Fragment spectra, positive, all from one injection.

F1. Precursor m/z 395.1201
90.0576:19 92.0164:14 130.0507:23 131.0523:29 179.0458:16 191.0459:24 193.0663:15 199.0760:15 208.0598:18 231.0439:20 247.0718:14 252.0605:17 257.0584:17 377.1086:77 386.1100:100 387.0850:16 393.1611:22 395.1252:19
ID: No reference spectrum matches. No formula scored well. Neutral losses: H2O to 377.1086. By mass alone: 130.0507 C5H8NO3+. Eluted at 2.5 min.

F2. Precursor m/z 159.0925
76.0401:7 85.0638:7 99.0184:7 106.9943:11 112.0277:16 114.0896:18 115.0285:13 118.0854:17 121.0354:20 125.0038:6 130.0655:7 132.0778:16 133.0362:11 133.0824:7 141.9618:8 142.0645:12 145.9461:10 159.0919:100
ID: Tentative composition C10H11N2+. A better scan would help confirm this. Eluted at 2.6 min.

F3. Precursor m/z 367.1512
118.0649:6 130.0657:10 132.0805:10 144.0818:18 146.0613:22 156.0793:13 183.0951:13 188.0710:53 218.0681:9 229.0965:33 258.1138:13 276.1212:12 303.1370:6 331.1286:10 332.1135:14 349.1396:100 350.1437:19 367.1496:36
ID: Likely 1-beta-D-Glucopyranosyl-L-tryptophan, NC(Cc1cn(C2OC(CO)C(O)C(O)C2O)c2ccccc12)C(=O)O or a close isomer (C17H22N2O7, [M+H]+). Eluted at 2.6 min.
Peak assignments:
367.1496: C17H23N2O7+ precursor
349.1396: C17H21N2O6+
332.1135: C17H18NO6+
331.1286: C17H19N2O5+
258.1138: C15H16NO3+
229.0965: C13H13N2O2+
188.0710: C11H10NO2+
146.0613: C9H8NO+
144.0818: C10H10N+
132.0805: C9H10N+
130.0657: C9H8N+
118.0649: C8H8N+
Candidates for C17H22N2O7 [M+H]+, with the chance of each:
0.30 Tryptophan 2-C-mannoside, NC(Cc1c(C2OC(CO)C(O)C(O)C2O)[nH]c2ccccc12)C(=O)O
0.22 1-beta-D-Glucopyranosyl-L-tryptophan, NC(Cc1cn(C2OC(CO)C(O)C(O)C2O)c2ccccc12)C(=O)O
0.03 O=C(O)C1Cc2c([nH]c3ccccc23)C(C(O)C(O)C(O)C(O)CO)N1
0.45 none of these

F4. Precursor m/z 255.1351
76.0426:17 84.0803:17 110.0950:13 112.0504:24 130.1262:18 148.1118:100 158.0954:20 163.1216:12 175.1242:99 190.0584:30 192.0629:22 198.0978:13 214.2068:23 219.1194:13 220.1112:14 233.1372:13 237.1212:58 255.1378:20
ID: Likely pyrraline, NC(CCCCn1c(C=O)ccc1CO)C(=O)O or a close isomer (C12H18N2O4, [M+H]+). Eluted at 2.7 min.

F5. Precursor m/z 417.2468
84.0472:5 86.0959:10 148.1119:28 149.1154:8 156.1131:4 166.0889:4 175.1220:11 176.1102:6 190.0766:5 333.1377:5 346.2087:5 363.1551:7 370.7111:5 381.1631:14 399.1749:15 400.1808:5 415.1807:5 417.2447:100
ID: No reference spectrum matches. No formula scored well. By mass alone: 148.1119 C10H14N+, 86.0959 C5H12N+. Possible markers: 86.0959 (leucine or isoleucine immonium). Eluted at 2.8 min.

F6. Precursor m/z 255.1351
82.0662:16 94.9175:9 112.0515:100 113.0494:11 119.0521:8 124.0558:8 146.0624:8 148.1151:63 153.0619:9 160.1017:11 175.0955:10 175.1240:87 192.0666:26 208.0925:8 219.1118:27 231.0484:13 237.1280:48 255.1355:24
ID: Likely pyrraline, NC(CCCCn1c(C=O)ccc1CO)C(=O)O (C12H18N2O4, [M+H]+). Eluted at 2.7 min.
Peak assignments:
255.1355: C12H19N2O4+ precursor
219.1118: C12H15N2O2+
192.0666: C10H10NO3+
175.1240: C11H15N2+
175.0955: C8H15O4+
82.0662: C5H8N+
Candidates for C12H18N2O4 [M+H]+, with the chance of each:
0.82 pyrraline, NC(CCCCn1c(C=O)ccc1CO)C(=O)O
0.18 none of these

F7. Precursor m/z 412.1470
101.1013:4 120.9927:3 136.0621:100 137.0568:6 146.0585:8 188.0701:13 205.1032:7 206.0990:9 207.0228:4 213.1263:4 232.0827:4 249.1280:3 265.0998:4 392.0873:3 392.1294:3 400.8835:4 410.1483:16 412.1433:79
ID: Tentative composition C16H22N5O8+. A better scan would help confirm this. Eluted at 2.6 min.
Peak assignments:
412.1433: C16H22N5O8+ precursor
188.0701: C11H10NO2+
137.0568: C3H9N2O4+
136.0621: C5H6N5+

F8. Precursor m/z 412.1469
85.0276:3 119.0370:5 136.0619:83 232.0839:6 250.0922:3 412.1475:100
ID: Likely formula C16H21N5O8 ([M+H]+, ion C16H22N5O8+). Eluted at 2.7 min.
Peak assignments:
412.1475: C16H22N5O8+ precursor
232.0839: C10H10N5O2+
Candidates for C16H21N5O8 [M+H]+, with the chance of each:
0.07 Nc1ncnc2c1ncn2C1OC(COC2OC(CO)C(O)C(O)C2O)C2OC21 (in silico)
0.04 Nc1ncnc2c1ncn2C1OC(COC2OC(CO)C(O)C(O)C2O)=CC1O (in silico)
0.89 none of these

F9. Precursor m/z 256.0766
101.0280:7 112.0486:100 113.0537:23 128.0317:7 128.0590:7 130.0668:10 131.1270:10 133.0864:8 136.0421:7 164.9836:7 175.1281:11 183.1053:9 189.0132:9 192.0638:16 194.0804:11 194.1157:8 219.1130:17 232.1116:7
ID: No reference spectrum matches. No formula scored well. Eluted at 2.8 min.

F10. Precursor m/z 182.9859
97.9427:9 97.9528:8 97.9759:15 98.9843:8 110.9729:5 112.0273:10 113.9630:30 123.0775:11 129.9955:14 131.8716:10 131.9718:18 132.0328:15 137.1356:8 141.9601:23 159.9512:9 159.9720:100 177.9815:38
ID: Likely inorganic or metal-containing ion. Eluted at 2.5 min.

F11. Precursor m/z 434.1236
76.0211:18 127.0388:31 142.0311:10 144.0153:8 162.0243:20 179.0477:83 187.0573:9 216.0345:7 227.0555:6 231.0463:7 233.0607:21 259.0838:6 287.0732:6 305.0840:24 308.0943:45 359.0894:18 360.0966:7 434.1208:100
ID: Likely formula C16H23N3O9S ([M+H]+, ion C16H24N3O9S+). Class: Carboxylic acids and derivatives. Eluted at 2.5 min.
Peak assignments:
434.1208: C16H24N3O9S+ precursor
359.0894: C14H19N2O7S+
308.0943: C15H18NO4S+
227.0555: C10H11O6+
179.0477: C5H11N2O3S+
162.0243: C8H6N2S+•
144.0153: CH6NO7+
127.0388: C6H7O3+
76.0211: C2H6NS+

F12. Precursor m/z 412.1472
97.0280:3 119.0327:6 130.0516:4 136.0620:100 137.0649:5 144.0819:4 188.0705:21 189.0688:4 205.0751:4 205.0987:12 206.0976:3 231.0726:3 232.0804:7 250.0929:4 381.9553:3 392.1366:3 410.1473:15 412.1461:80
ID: Likely formula C16H21N5O8 ([M+H]+, ion C16H22N5O8+). A better scan would help confirm this. Eluted at 2.7 min.
Peak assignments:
412.1461: C16H22N5O8+ precursor
205.0987: C11H13N2O2+
205.0751: C14H9N2+
188.0705: C11H10NO2+
136.0620: C5H6N5+

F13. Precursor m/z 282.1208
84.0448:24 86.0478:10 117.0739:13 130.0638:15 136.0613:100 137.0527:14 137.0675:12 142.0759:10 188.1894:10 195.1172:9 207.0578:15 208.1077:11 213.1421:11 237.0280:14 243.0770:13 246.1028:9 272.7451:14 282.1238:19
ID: Tentative composition C11H16N5O4+. Eluted at 2.7 min.
Peak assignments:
208.1077: C10H14N3O2+
84.0448: C4H6NO+

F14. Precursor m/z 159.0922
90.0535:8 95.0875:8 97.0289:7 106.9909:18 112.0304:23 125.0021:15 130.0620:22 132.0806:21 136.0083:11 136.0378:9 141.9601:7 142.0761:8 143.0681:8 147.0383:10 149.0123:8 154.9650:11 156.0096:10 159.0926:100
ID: Tentative composition C10H11N2+. Eluted at 2.6 min.

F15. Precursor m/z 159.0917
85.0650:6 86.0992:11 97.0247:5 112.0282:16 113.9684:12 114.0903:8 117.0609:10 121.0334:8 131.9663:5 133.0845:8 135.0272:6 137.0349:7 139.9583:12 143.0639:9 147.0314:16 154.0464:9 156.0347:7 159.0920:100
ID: Tentative composition C10H11N2+. A better scan would help confirm this. Eluted at 2.6 min.

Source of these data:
Organism: Mus musculus
Mass spectrometer: maXis
Study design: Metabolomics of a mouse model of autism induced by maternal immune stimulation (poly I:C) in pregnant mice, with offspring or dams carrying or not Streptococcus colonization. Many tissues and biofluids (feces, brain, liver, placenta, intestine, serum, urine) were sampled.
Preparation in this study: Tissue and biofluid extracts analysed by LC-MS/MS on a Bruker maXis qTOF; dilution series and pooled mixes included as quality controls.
Sample metadata: material: liver; treatment: poly I:C, no Streptococcus
Study: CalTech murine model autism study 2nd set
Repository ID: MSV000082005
